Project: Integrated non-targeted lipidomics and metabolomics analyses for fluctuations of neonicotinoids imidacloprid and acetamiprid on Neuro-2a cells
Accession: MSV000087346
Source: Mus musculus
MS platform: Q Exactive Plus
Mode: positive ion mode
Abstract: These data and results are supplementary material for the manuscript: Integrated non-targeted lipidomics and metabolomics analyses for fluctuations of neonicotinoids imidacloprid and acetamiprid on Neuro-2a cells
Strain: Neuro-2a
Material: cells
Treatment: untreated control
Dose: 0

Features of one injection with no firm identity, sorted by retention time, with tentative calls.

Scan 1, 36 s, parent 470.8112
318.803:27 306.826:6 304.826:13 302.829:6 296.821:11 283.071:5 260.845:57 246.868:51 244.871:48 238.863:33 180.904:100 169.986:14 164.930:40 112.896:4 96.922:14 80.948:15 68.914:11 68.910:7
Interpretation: Likely inorganic or metal-containing ion.

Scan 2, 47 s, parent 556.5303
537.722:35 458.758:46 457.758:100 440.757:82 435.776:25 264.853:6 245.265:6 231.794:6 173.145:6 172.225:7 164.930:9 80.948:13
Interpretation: Likely inorganic or metal-containing ion.

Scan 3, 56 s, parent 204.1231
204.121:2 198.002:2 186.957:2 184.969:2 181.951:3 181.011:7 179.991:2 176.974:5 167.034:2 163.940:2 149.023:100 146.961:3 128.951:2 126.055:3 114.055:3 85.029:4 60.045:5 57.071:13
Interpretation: The ion is C9H18NO4+. Some main peaks are unassigned, so the spectrum may be mixed.

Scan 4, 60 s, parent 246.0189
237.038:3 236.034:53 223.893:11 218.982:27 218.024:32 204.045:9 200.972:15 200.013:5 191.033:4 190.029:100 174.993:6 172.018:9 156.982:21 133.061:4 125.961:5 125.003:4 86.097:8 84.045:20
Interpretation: Neutral losses: CO to 218.024. By mass alone: 84.045 C4H6NO+. Often a marker: 84.045 (glutamate or glutamine fragment); isomers are possible.

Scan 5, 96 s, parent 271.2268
261.892:40 259.896:43 253.881:76 243.881:72 241.885:100 226.894:51 135.117:29[C10H15+] 123.117:25[C9H15+] 117.091:33[C6H13O2+] 109.102:50[C8H13+] 103.076:46[C5H11O2+] 97.102:48[C7H13+] 95.086:47[C7H11+] 83.086:57[C6H11+] 81.071:33[C6H9+] 71.086:38[C5H11+] 69.071:46[C5H9+] 57.071:56[C4H9+]
Interpretation: Tentative composition C16H31O3+.

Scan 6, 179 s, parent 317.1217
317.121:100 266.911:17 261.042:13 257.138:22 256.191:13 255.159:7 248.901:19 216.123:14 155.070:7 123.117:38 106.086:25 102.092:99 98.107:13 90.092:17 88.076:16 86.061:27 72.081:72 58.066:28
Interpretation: Tentative composition C12H22NaO8+. The call may need more than this one scan. Some main peaks are unassigned, so the spectrum may be mixed.

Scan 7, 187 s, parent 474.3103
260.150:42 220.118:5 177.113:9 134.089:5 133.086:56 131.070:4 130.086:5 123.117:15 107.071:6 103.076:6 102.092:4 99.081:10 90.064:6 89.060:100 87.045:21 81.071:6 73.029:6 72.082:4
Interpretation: By mass alone: 133.086 C6H13O3+, 123.117 C9H15+, 107.071 C4H11O3+, 103.076 C5H11O2+, 99.081 C6H11O+, 89.060 C4H9O2+, 87.045 C4H7O2+, 81.071 C6H9+, 73.029 C3H5O2+. Often a marker: 133.086 (polyethylene glycol unit), 89.060 (polyethylene glycol unit); isomers are possible.

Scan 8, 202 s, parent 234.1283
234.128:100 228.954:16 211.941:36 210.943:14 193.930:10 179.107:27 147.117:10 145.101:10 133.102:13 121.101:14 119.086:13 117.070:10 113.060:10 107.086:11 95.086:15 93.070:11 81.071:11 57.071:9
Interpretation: By mass alone: 113.060 C6H9O2+, 95.086 C7H11+, 81.071 C6H9+, 57.071 C4H9+.

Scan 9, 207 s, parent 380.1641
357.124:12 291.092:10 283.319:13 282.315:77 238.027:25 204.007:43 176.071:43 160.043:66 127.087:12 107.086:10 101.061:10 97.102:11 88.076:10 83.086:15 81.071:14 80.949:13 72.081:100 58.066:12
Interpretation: By mass alone: 127.087 C6H11N2O+, 107.086 C8H11+, 101.061 C5H9O2+, 97.102 C7H13+, 88.076 C4H10NO+, 83.086 C6H11+, 81.071 C6H9+, 72.081 C4H10N+.

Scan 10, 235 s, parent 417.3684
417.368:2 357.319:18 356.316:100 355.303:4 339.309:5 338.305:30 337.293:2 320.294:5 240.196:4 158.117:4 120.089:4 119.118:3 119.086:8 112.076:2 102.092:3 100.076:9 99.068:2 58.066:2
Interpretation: Tentative formulas, best first: C23H49N2O4+, score 0.41. By mass alone: 119.086 C9H11+, 100.076 C5H10NO+.

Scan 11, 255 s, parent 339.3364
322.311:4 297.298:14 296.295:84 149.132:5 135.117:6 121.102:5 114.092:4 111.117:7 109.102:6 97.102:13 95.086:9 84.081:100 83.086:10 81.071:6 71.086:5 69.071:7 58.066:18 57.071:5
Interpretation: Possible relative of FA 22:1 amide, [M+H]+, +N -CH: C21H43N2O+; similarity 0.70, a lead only. Tentative formulas, best first: C21H43N2O+, score 0.87. If right, neutral C21H42N2O, [M+H]+. If C21H43N2O+: fragment formulas: 322.311 C21H40NO+, 296.295 C19H38NO+, 149.132 C11H17+, 135.117 C10H15+, 121.102 C9H13+, 114.092 C6H12NO+, 111.117 C8H15+, 109.102 C8H13+, 97.102 C7H13+, 95.086 C7H11+, 84.081 C5H10N+, 83.086 C6H11+, 81.071 C6H9+, 71.086 C5H11+, 69.071 C5H9+, 58.066 C3H8N+, 57.071 C4H9+.

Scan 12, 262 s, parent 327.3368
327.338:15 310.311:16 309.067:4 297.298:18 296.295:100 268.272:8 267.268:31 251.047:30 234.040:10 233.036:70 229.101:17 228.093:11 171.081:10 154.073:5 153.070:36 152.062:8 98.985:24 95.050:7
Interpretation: Tentative composition C20H43N2O+.

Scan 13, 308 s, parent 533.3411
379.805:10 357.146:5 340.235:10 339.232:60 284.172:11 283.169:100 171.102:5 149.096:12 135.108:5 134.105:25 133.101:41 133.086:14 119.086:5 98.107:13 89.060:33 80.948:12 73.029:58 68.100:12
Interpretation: By mass alone: 171.102 C9H15O3+, 149.096 C10H13O+, 133.101 C10H13+, 133.086 C6H13O3+, 89.060 C4H9O2+, 73.029 C3H5O2+. Often a marker: 89.060 (polyethylene glycol unit); isomers are possible.

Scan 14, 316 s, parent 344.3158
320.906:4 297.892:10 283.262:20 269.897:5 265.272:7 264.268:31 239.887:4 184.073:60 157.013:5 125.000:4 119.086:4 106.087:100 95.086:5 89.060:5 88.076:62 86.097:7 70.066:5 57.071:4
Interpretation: By mass alone: 106.087 C4H12NO2+, 89.060 C4H9O2+, 88.076 C4H10NO+, 86.097 C5H12N+, 70.066 C4H8N+.

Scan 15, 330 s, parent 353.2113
353.210:55[precursor] 326.910:19 308.900:100 306.906:29 297.149:36[C19H21O3+ loss of C4H8] 285.010:18 276.874:19 269.154:21[C18H21O2+ loss of C5H8O] 123.117:18[C9H15+] 121.101:13[C9H13+] 111.117:14[C8H15+] 109.102:29[C8H13+] 97.102:19[C7H13+] 95.086:35[C7H11+] 91.058:30 83.086:22[C6H11+] 81.070:22[C6H9+] 57.071:18[C4H9+]
Interpretation: Tentative composition C23H29O3+.

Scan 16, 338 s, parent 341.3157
322.247:6 297.298:19 296.295:100[C19H38NO+ loss of CH3NO] 295.210:7 284.173:21 177.127:14[C12H17O+] 164.119:9 109.101:10[C8H13+] 103.087:28[C4H11N2O+] 98.105:8 97.101:8[C7H13+] 95.086:13[C7H11+] 86.060:6[C4H8NO+] 83.086:11[C6H11+] 81.071:8[C6H9+] 80.948:7 69.071:7[C5H9+] 57.071:9[C4H9+]
Interpretation: Tentative composition C20H41N2O2+.

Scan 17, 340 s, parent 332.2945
332.294:25[precursor] 286.884:10 240.268:9 154.122:10[C9H16NO+] 123.117:8[C9H15+] 121.101:8[C9H13+] 109.101:17[C8H13+] 98.985:24 98.060:38[C5H8NO+] 95.086:25[C7H11+] 91.055:11[C7H7+] 89.060:12 81.070:17[C6H9+] 72.081:100[C4H10N+] 71.086:9[C5H11+] 70.066:18[C4H8N+] 67.055:8[C5H7+] 57.071:8[C4H9+]
Interpretation: Tentatively the lipid FA 18:3 amide of pyrrolidine (C22H37NO, [M+H]+).

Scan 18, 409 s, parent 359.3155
341.305:13[C21H41O3+ loss of H2O] 297.299:9 137.133:4[C10H17+] 123.117:10[C9H15+] 122.097:100 111.117:10[C8H15+] 109.102:21[C8H13+] 105.070:69[C8H9+] 99.117:4 97.102:20[C7H13+] 95.086:39[C7H11+] 85.102:33[C6H13+] 83.086:18[C6H11+] 81.071:20[C6H9+] 71.086:44[C5H11+] 69.071:8[C5H9+] 67.055:8[C5H7+] 57.071:34[C4H9+]
Interpretation: The ion is C21H43O4+.

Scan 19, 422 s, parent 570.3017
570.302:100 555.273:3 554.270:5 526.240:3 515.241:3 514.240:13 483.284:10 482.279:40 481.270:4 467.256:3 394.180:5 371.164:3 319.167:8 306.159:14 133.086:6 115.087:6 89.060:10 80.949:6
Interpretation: Neutral losses: C4H8 to 514.240. By mass alone: 133.086 C6H13O3+, 115.087 C5H11N2O+, 89.060 C4H9O2+. Often a marker: 133.086 (polyethylene glycol unit), 89.060 (polyethylene glycol unit); isomers are possible.

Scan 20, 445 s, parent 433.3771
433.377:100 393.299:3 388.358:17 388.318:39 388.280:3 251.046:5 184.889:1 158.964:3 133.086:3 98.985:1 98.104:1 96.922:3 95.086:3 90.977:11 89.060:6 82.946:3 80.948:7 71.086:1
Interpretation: Neutral losses: CH3NO to 388.358. By mass alone: 133.086 C6H13O3+, 95.086 C7H11+, 89.060 C4H9O2+. Often a marker: 89.060 (polyethylene glycol unit); isomers are possible.

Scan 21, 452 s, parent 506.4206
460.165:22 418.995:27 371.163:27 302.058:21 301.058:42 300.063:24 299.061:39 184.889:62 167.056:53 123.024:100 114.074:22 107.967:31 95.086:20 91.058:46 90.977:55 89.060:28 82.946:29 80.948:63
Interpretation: Tentative composition C31H56NO4+. Some main peaks are unassigned, so the spectrum may be mixed.

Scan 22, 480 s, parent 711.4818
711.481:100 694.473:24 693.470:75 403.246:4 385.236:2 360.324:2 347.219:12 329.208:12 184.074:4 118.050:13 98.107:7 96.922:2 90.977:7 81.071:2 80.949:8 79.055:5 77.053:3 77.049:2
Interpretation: By mass alone: 118.050 C4H8NO3+, 79.055 C6H7+.

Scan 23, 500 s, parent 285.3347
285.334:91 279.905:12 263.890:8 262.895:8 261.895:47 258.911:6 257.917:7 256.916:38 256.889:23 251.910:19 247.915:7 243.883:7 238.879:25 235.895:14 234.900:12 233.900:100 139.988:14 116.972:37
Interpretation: Likely inorganic or metal-containing ion.

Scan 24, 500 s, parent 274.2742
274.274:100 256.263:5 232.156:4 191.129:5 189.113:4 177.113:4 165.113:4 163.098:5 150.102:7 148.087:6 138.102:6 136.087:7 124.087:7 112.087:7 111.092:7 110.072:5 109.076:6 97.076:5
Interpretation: Tentative composition C16H36NO2+.

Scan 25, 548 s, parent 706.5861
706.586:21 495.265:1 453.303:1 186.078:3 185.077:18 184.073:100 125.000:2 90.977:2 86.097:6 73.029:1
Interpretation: Tentative formulas, best first: C38H81N3O6P+, score 0.55. If right, neutral C38H80N3O6P, [M+H]+. If C38H81N3O6P+: main product ions: 184.073 C5H15NO4P+, 86.097 C5H12N+.
